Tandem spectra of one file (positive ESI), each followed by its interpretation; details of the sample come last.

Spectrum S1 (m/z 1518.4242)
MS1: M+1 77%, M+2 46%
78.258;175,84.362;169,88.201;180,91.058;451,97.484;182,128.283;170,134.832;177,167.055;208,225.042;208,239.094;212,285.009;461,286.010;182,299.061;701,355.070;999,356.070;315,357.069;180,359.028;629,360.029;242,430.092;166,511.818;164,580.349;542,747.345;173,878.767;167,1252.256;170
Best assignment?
Likely siloxane background ion. Eluted at 856 s. CE 25.

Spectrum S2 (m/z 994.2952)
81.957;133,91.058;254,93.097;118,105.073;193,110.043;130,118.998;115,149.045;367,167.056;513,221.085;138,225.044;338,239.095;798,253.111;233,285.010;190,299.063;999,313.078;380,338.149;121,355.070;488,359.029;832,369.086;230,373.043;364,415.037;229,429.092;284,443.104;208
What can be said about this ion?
Likely siloxane background ion. Eluted at 864 s. CE 25.

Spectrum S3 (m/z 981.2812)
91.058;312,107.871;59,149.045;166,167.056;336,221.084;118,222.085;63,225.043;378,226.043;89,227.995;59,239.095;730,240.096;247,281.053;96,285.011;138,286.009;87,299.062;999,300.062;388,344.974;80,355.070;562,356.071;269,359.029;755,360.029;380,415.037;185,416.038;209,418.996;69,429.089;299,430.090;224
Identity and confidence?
Likely siloxane background ion. Eluted at 856 s. CE 25.

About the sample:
Acquired on: Thermo Q Exactive Orbitrap
Method: positive ion mode
Run type: pooled QC
This injection: sample source: Renal cancer cells (RCC4) Factor Value[Ion; chromatography: Reversed phase; ACQUITY UPLC CSH C18 (150 x 2.1mm,1.7um); material: Renal cancer cells (RCC4)
Project: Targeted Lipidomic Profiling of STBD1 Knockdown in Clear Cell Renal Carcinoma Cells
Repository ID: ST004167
